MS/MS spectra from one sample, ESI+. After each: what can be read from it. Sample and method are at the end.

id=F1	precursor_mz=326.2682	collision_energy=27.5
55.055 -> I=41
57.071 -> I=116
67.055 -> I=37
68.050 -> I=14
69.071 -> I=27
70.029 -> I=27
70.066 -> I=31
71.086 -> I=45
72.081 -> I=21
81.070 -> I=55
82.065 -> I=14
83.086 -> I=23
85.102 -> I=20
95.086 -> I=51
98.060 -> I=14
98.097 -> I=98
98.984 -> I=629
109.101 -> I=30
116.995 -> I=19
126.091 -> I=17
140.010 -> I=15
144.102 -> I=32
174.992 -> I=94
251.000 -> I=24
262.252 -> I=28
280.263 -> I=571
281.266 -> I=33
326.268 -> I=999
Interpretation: Likely formula C19H35NO3 ([M+H]+, ion C19H36NO3+). Confidence 0.84.
Peaks: 326.268: C19H36NO3+ precursor | 280.263: C18H34NO+ (CH2O2 lost) | 144.102: C7H14NO2+ | 109.101: C8H13+ | 98.097: C6H12N+ | 95.086: C7H11+ | 81.070: C6H9+ | 71.086: C5H11+ | 70.066: C4H8N+ | 70.029: C3H4NO+ | 69.071: C5H9+ | 67.055: C5H7+ | 57.071: C4H9+ | 55.055: C4H7+

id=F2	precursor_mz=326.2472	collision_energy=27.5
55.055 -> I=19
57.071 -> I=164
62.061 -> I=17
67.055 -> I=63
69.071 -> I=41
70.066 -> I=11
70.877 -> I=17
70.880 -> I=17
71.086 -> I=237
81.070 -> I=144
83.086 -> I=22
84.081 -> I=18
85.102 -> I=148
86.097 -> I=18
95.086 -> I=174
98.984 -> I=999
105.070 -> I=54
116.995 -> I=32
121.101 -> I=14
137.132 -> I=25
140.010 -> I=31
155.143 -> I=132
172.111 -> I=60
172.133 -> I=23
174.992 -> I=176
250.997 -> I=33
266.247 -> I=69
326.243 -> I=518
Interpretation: Low-mass fragments fit 105.070 C8H9+, 95.086 C7H11+, 85.102 C6H13+, 81.070 C6H9+, 71.086 C5H11+, 67.055 C5H7+. Formula: undetermined. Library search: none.

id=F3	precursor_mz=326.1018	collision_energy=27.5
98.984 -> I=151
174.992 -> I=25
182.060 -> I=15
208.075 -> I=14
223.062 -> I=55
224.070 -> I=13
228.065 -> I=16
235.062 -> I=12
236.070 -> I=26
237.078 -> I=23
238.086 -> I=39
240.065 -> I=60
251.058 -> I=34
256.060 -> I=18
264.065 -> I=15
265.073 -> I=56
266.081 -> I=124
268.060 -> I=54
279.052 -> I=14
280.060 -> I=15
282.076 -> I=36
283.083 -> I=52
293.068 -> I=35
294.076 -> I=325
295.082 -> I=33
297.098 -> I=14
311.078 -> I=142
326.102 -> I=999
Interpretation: Likely formula C18H15NO5 ([M+H]+, ion C18H16NO5+). Confidence 0.84.
Peaks: 326.102: C18H16NO5+ precursor | 311.078: C17H13NO5+• | 294.076: C17H12NO4+ (CH4O lost) | 293.068: C17H11NO4+• | 282.076: C16H12NO4+ (C2H4O lost) | 280.060: C16H10NO4+ (C2H6O lost) | 268.060: C15H10NO4+ (C3H6O lost) | 266.081: C16H12NO3+ (C2H4O2 lost) | 265.073: C16H11NO3+• | 264.065: C16H10NO3+ (C2H6O2 lost) | 256.060: C14H10NO4+ (C4H6O lost) | 251.058: C15H9NO3+• | 240.065: C14H10NO3+ (C4H6O2 lost) | 238.086: C15H12NO2+ (C3H4O3 lost) | 236.070: C15H10NO2+ (C3H6O3 lost) | 223.062: C14H9NO2+• | 208.075: C14H10NO+ | 182.060: C12H8NO+

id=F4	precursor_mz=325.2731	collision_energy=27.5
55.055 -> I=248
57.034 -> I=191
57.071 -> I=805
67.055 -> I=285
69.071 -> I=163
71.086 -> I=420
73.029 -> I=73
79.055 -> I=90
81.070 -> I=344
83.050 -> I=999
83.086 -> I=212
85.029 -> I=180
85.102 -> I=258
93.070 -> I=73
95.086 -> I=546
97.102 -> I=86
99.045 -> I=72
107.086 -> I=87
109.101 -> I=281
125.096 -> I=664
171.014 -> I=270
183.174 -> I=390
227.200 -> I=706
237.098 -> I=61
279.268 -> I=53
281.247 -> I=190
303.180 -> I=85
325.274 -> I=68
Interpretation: Ion formula probably C20H37O3+. Confidence 0.83.
Peaks: 325.274: C20H37O3+ precursor | 281.247: C18H33O2+ (C2H4O lost) | 279.268: C19H35O+ (CH2O2 lost) | 227.200: C14H27O2+ (C6H10O lost) | 183.174: C12H23O+ | 125.096: C8H13O+ | 109.101: C8H13+ | 107.086: C8H11+ | 99.045: C5H7O2+ | 97.102: C7H13+ | 95.086: C7H11+ | 93.070: C7H9+ | 85.102: C6H13+ | 85.029: C4H5O2+ | 83.086: C6H11+ | 83.050: C5H7O+ | 81.070: C6H9+ | 79.055: C6H7+ | 73.029: C3H5O2+ | 71.086: C5H11+ | 69.071: C5H9+ | 67.055: C5H7+ | 57.071: C4H9+ | 57.034: C3H5O+ | 55.055: C4H7+

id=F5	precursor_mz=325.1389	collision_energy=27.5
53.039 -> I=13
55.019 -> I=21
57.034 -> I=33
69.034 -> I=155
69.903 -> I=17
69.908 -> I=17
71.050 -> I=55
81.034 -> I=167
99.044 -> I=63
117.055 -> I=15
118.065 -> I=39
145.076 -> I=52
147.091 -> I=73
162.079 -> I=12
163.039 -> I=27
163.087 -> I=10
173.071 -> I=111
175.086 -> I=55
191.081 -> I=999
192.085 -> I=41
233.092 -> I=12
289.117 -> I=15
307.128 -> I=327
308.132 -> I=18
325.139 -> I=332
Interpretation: [M+H]+ of C15H20N2O6, probably Quinoxalinedione + 2Methyl +, Cc1cc2[nH]c(=O)c(=O)n(CC(O)C(O)C(O)CO)c2cc1C. Class: Diazanaphthalenes. Confidence 0.83.
Peaks: 325.139: C15H21N2O6+ precursor | 307.128: C15H19N2O5+ (H2O lost) | 191.081: C10H11N2O2+ | 175.086: C10H11N2O+ | 173.071: C10H9N2O+ | 147.091: C9H11N2+ | 145.076: C9H9N2+ | 99.044: C5H7O2+ | 81.034: C5H5O+ | 71.050: C4H7O+ | 69.034: C4H5O+
Structure candidates for C15H20N2O6 [M+H]+, most likely first: 0.83 Quinoxalinedione + 2Methyl +, Cc1cc2[nH]c(=O)c(=O)n(CC(O)C(O)C(O)CO)c2cc1C | 0.17 other

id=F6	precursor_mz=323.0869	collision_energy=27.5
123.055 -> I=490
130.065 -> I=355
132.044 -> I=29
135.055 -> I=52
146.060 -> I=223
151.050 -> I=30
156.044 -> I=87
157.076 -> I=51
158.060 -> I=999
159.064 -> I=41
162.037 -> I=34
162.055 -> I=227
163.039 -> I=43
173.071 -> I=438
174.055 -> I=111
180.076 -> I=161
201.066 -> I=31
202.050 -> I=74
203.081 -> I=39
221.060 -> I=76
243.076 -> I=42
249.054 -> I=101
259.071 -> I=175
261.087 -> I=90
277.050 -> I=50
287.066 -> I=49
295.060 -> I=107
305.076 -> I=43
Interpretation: Neutral losses: CH2O2 + H2O to 259.071. Formula candidates: C14H15N2O7+ (score 0.87, explains 81%). If right, neutral C14H14N2O7, [M+H]+. Under C14H15N2O7+: assigned ions: 305.076 C14H13N2O6+, 287.066 C14H11N2O5+, 261.087 C13H13N2O4+, 259.071 C13H11N2O4+, 243.076 C13H11N2O3+, 202.050 C11H8NO3+, 174.055 C10H8NO2+, 173.071 C10H9N2O+, 163.039 C9H7O3+, 162.055 C9H8NO2+, 158.060 C10H8NO+, 157.076 C10H9N2+, 156.044 C10H6NO+, 146.060 C9H8NO+, 135.055 C7H7N2O+, 130.065 C9H8N+, 123.055 C6H7N2O+. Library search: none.

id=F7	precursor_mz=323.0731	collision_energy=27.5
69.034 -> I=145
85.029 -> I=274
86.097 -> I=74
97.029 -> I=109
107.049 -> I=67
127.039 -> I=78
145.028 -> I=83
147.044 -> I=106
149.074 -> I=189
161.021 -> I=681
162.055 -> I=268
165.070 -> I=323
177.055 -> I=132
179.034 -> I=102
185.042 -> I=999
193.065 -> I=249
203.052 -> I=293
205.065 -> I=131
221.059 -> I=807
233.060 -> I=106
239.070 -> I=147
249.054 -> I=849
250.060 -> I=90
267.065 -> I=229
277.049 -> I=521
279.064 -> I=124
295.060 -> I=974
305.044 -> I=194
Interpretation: Ion formula probably C13H16NaO8+.

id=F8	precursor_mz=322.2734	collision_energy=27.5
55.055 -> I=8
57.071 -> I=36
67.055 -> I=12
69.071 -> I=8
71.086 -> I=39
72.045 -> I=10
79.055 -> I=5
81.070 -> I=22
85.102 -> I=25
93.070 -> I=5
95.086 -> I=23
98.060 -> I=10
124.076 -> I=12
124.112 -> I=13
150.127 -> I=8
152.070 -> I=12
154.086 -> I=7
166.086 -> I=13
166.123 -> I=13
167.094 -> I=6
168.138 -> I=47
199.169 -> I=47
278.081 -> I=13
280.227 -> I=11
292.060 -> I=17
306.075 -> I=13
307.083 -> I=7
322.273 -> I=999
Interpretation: Likely formula C20H35NO2 ([M+H]+, ion C20H36NO2+). Confidence 0.72.
Peaks: 322.273: C20H36NO2+ precursor | 280.227: C17H30NO2+ (C3H6 lost) | 199.169: C12H23O2+ | 168.138: C10H18NO+ | 167.094: C9H13NO2+• | 166.123: C10H16NO+ | 166.086: C9H12NO2+ | 154.086: C8H12NO2+ | 152.070: C8H10NO2+ | 150.127: C10H16N+ | 124.112: C8H14N+ | 124.076: C7H10NO+ | 98.060: C5H8NO+ | 95.086: C7H11+ | 93.070: C7H9+ | 85.102: C6H13+ | 81.070: C6H9+ | 79.055: C6H7+ | 72.045: C3H6NO+ | 71.086: C5H11+ | 69.071: C5H9+ | 67.055: C5H7+ | 57.071: C4H9+ | 55.055: C4H7+

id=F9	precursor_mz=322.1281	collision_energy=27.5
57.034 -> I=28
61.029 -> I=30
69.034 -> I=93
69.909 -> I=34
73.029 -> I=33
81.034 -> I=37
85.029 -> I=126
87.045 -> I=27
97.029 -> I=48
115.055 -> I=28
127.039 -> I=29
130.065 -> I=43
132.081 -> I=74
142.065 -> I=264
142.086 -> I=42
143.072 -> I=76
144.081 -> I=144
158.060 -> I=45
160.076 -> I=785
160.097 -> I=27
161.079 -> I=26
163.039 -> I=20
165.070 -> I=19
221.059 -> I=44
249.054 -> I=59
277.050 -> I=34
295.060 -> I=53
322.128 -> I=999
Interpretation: Likely formula C16H19NO6 ([M+H]+, ion C16H20NO6+). Confidence 0.85.
Peaks: 322.128: C16H20NO6+ precursor | 221.059: C15H9O2+ | 160.076: C10H10NO+ | 158.060: C10H8NO+ | 144.081: C10H10N+ | 142.086: C7H12NO2+ | 142.065: C10H8N+ | 132.081: C9H10N+ | 130.065: C9H8N+ | 97.029: C5H5O2+ | 85.029: C4H5O2+ | 81.034: C5H5O+ | 73.029: C3H5O2+ | 69.034: C4H5O+

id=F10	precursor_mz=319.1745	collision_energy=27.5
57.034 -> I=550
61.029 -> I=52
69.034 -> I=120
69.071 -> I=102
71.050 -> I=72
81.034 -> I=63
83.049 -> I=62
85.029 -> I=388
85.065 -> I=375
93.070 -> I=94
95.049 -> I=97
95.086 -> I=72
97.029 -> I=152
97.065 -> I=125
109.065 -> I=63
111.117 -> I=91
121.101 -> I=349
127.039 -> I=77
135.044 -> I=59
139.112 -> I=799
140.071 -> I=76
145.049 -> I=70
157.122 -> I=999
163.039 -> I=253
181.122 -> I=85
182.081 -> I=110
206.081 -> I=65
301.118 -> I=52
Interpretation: Likely formula C15H26O7 ([M+H]+, ion C15H27O7+). Confidence 0.81.
Peaks: 181.122: C11H17O2+ | 163.039: C9H7O3+ | 157.122: C9H17O2+ | 145.049: C6H9O4+ | 139.112: C9H15O+ | 135.044: C8H7O2+ | 127.039: C6H7O3+ | 121.101: C9H13+ | 111.117: C8H15+ | 109.065: C7H9O+ | 97.065: C6H9O+ | 97.029: C5H5O2+ | 95.086: C7H11+ | 95.049: C6H7O+ | 93.070: C7H9+ | 85.065: C5H9O+ | 85.029: C4H5O2+ | 83.049: C5H7O+ | 81.034: C5H5O+ | 71.050: C4H7O+ | 69.071: C5H9+ | 69.034: C4H5O+ | 61.029: C2H5O2+ | 57.034: C3H5O+

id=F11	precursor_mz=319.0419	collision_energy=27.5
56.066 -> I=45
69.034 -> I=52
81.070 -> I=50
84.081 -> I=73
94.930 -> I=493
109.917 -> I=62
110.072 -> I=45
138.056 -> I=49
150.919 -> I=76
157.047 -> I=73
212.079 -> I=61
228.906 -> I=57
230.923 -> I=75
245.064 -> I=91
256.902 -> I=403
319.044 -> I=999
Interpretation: Low-mass fragments fit 110.072 C5H8N3+, 84.081 C5H10N+, 81.070 C6H9+, 69.034 C4H5O+. Formula: undetermined. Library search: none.

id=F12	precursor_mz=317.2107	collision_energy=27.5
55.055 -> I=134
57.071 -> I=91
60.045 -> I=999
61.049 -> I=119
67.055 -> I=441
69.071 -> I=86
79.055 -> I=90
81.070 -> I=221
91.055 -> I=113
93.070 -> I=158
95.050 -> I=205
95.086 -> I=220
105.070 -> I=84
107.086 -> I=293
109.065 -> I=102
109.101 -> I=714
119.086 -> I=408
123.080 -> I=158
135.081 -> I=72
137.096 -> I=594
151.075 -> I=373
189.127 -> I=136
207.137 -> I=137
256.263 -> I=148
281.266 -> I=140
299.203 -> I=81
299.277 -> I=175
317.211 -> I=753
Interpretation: Likely formula C20H28O3 ([M+H]+, ion C20H29O3+). Confidence 0.74.
Peaks: 317.211: C20H29O3+ precursor | 207.137: C13H19O2+ | 189.127: C13H17O+ | 151.075: C9H11O2+ | 137.096: C9H13O+ | 135.081: C9H11O+ | 123.080: C8H11O+ | 119.086: C9H11+ | 109.101: C8H13+ | 109.065: C7H9O+ | 107.086: C8H11+ | 105.070: C8H9+ | 95.086: C7H11+ | 95.050: C6H7O+ | 93.070: C7H9+ | 91.055: C7H7+ | 81.070: C6H9+ | 79.055: C6H7+ | 69.071: C5H9+ | 67.055: C5H7+ | 57.071: C4H9+ | 55.055: C4H7+
Structure candidates for C20H28O3 [M+H]+, most likely first: 0.08 hydroxyretinoate, CC(C=CC1=C(C)C(O)CCC1(C)C)=CC=CC(C)=CC(=O)O | 0.07 CC=CCC1C(=O)C=C(OC(=O)C2C(C=C(C)C)C2(C)C)C1C | 0.85 other

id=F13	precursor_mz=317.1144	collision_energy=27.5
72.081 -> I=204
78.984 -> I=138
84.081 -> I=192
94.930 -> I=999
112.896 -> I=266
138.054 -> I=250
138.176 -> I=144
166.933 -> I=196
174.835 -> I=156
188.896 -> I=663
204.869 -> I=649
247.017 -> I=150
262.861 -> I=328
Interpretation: Low-mass fragments fit 84.081 C5H10N+, 72.081 C4H10N+. Commonly read as 84.081 (lysine or pipecolate immonium), though other structures fit. Formula: undetermined. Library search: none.

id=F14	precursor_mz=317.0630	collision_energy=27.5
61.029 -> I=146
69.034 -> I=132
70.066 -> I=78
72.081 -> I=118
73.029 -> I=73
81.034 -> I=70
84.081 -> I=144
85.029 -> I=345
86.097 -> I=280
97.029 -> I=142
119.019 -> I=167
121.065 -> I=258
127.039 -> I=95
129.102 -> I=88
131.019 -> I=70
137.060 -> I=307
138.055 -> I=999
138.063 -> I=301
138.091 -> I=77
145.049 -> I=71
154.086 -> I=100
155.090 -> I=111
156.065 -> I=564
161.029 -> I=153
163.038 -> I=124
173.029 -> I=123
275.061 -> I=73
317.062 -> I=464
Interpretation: Low-mass fragments fit 138.091 C8H12NO+, 138.055 C7H8NO2+, 129.102 C6H13N2O+, 121.065 C8H9O+, 97.029 C5H5O2+, 86.097 C5H12N+, 85.029 C4H5O2+, 84.081 C5H10N+, 81.034 C5H5O+, 73.029 C3H5O2+, 72.081 C4H10N+, 70.066 C4H8N+, 69.034 C4H5O+, 61.029 C2H5O2+. Commonly read as 86.097 (leucine or isoleucine immonium), though other structures fit. Formula: undetermined. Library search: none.

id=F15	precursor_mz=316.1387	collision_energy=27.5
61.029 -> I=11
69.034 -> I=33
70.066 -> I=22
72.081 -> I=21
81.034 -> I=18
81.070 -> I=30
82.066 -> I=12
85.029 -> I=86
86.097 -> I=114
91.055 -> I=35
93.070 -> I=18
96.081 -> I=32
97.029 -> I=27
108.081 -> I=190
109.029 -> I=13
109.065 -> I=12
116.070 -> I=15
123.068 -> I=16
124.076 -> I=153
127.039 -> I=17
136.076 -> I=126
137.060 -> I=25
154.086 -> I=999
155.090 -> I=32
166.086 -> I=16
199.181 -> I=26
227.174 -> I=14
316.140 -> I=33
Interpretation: Likely formula C14H21NO7 ([M+H]+, ion C14H22NO7+). Confidence 0.77.
Peaks: 316.140: C14H22NO7+ precursor | 154.086: C8H12NO2+ | 136.076: C8H10NO+ | 124.076: C7H10NO+ | 108.081: C7H10N+ | 86.097: C5H12N+ | 85.029: C4H5O2+

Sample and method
Study organism: Houttuynia cordata
Instrument: Q Exactive
Project: Reference metabolome of Houttuynia cordata, several tissues, redundant spectra removed
